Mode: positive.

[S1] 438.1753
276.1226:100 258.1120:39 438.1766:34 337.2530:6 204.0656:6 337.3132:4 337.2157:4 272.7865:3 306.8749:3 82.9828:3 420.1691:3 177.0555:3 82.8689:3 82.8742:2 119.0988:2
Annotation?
Ion formula probably C21H28NO9+. This scan alone may not settle the call. Confidence 0.78. Elutes at 190 s.
Peak formulas, by exact mass: 204.0656 C11H10NO3+; 258.1120 C15H16NO3+; 276.1226 C15H18NO4+; 438.1766 C21H28NO9+ precursor

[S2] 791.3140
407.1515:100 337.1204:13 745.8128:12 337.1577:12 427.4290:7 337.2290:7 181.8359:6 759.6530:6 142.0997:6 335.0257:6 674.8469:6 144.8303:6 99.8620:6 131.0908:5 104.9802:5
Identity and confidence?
Tentatively CCCOC1OC(CO)C(OC2OC(CO)C(O)C(O)C2O)C(O)C1O or a related isomer (C15H28O11, [2M+Na]+). This ion alone may not settle the call. Confidence 0.51. Elutes at 139 s.
Peak formulas, by exact mass: 337.1577 C25H21O+; 407.1515 C15H28NaO11+

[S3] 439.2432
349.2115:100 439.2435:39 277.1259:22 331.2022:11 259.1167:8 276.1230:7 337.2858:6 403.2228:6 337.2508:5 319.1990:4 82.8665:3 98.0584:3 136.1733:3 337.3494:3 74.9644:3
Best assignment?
Ion formula probably C22H35N2O7+. Confidence 0.54. Elutes at 188 s.
Peak formulas, by exact mass: 259.1167 C12H19O6+; 276.1230 C15H18NO4+; 331.2022 C19H27N2O3+; 349.2115 C19H29N2O4+ (C3H6O3 lost); 403.2228 C22H31N2O5+ (2 H2O lost); 439.2435 C22H35N2O7+ precursor

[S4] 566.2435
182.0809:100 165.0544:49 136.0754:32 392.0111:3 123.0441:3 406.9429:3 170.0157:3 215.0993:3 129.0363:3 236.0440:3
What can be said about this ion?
Composition C24H40NO14+; not identified further. Likely class: Prenol lipids. This scan alone may not settle the call. Confidence 0.92. Elutes at 137 s.
Peak formulas, by exact mass: 165.0544 C9H9O3+; 182.0809 C9H12NO3+

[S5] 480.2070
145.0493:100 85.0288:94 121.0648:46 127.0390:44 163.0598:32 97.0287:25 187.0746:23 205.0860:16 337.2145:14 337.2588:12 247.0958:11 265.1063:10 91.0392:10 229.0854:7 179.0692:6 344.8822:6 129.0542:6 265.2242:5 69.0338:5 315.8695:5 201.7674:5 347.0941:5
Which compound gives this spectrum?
Tentatively OCC1OC(OCCc2ccc(OC3OC(CO)C(O)C(O)C3O)cc2)C(O)C(O)C1O or a related isomer (C20H30O12, [M+NH4]+). Confidence 0.50. Elutes at 189 s.
Peak formulas, by exact mass: 69.0338 C4H5O+; 85.0288 C4H5O2+; 91.0392 C3H7O3+; 97.0287 C5H5O2+; 121.0648 C8H9O+; 127.0390 C6H7O3+; 129.0542 C6H9O3+; 145.0493 C6H9O4+; 163.0598 C6H11O5+; 179.0692 C10H11O3+; 187.0746 C12H11O2+; 205.0860 C12H13O3+; 229.0854 C14H13O3+; 247.0958 C14H15O4+

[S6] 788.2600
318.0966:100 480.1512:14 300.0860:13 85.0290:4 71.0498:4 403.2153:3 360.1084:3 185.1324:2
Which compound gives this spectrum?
C34H46NO20+; most likely C34H45NO20 as [M+H]+. No structure assigned. Confidence 0.78. Elutes at 117 s.
Peak formulas, by exact mass: 300.0860 C16H14NO5+; 318.0966 C16H16NO6+; 480.1512 C22H26NO11+

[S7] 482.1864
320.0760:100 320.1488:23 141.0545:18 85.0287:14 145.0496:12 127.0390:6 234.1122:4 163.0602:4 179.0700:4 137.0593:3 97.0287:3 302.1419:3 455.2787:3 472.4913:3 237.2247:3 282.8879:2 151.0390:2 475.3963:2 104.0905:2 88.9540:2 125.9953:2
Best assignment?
Composition C19H32NO13+; not identified further. This scan alone may not settle the call. Elutes at 115 s.

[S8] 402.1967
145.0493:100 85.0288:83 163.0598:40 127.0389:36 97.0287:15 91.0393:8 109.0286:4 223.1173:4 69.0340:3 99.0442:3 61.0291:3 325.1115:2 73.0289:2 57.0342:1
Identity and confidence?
Tentatively CCCOC1OC(CO)C(OC2OC(CO)C(O)C(O)C2O)C(O)C1O or a related isomer (C15H28O11, [M+NH4]+). Likely class: Organooxygen compounds. Confidence 0.52. Elutes at 138 s.
Peak formulas, by exact mass: 85.0288 C4H5O2+; 91.0393 C3H7O3+; 97.0287 C5H5O2+; 109.0286 C6H5O2+; 127.0389 C6H7O3+; 145.0493 C6H9O4+; 163.0598 C6H11O5+; 223.1173 C9H19O6+
Structure candidates for C15H28O11 [M+NH4]+, most likely first: CCCOC1OC(CO)C(OC2OC(CO)C(O)C(O)C2O)C(O)C1O (0.12); CCCOC1OC(COC2OC(CO)C(O)C(O)C2O)C(O)C(O)C1O (0.11); other (0.77)

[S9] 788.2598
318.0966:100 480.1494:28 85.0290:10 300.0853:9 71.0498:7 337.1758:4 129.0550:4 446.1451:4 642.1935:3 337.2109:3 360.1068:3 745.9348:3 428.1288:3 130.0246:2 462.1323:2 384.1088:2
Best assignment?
C34H46NO20+; most likely C34H45NO20 as [M+H]+. No structure assigned. Confidence 0.77. Elutes at 219 s.
Peak formulas, by exact mass: 71.0498 C4H7O+; 85.0290 C4H5O2+; 300.0853 C16H14NO5+; 318.0966 C16H16NO6+; 480.1494 C22H26NO11+

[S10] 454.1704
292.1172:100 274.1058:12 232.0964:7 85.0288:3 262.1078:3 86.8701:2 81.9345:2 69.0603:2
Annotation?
C21H28NO10+; most likely C21H27NO10 as [M+H]+. No structure assigned. Confidence 0.89. Elutes at 223 s.
Peak formulas, by exact mass: 232.0964 C13H14NO3+; 292.1172 C15H18NO5+

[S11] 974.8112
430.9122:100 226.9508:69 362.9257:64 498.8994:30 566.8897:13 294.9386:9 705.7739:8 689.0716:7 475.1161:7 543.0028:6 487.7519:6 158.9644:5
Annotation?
Probably not a sample metabolite as such: salt cluster ion, C14H14O28Na15+. Confidence 0.65. Elutes at 108 s.

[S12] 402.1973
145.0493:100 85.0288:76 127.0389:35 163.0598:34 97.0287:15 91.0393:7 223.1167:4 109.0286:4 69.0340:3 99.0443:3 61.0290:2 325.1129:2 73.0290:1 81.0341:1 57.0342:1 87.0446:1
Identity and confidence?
Tentatively CCCOC1OC(CO)C(OC2OC(CO)C(O)C(O)C2O)C(O)C1O or a related isomer (C15H28O11, [M+NH4]+). Confidence 0.52. Elutes at 116 s.
Peak formulas, by exact mass: 85.0288 C4H5O2+; 91.0393 C3H7O3+; 97.0287 C5H5O2+; 109.0286 C6H5O2+; 127.0389 C6H7O3+; 145.0493 C6H9O4+; 163.0598 C6H11O5+; 223.1167 C9H19O6+
Structure candidates for C15H28O11 [M+NH4]+, most likely first: CCCOC1OC(CO)C(OC2OC(CO)C(O)C(O)C2O)C(O)C1O (0.12); CCCOC1OC(COC2OC(CO)C(O)C(O)C2O)C(O)C(O)C1O (0.11); other (0.77)

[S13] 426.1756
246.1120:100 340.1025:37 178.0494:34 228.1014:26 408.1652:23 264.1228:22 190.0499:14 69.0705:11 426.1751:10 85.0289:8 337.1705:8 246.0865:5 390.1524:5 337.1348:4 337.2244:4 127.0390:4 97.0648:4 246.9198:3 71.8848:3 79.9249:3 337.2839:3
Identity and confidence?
C20H28NO9+; most likely C20H27NO9 as [M+H]+. No structure assigned. Confidence 0.89. Elutes at 215 s.
Peak formulas, by exact mass: 69.0705 C5H9+; 85.0289 C4H5O2+; 178.0494 C9H8NO3+; 190.0499 C10H8NO3+; 228.1014 C14H14NO2+; 246.1120 C14H16NO3+; 264.1228 C14H18NO4+; 340.1025 C15H18NO8+ (C5H10O lost); 408.1652 C20H26NO8+ (H2O lost); 426.1751 C20H28NO9+ precursor

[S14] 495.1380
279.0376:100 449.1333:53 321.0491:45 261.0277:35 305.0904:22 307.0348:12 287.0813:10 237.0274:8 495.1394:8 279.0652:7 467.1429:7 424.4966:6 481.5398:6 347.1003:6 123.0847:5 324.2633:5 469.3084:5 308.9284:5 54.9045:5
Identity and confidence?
Precursor loses CH2O2 to 449.1333. Formula: undetermined. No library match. Elutes at 204 s.

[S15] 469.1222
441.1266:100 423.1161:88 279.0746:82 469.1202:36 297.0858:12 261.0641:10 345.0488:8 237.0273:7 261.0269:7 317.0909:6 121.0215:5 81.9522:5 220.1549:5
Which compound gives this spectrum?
Precursor loses CO to 441.1266, CH2O2 to 423.1161. Formula candidates: C15H25N4O11S+ 0.18. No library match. Elutes at 138 s.

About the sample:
Organism: Citrus hystrix
Mass spectrometer: Orbitrap Fusion
Study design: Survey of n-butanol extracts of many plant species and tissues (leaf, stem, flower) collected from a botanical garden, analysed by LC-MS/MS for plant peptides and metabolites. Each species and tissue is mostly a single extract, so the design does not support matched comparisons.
Setting: botanical garden, adult live plants
Material: stem
Project: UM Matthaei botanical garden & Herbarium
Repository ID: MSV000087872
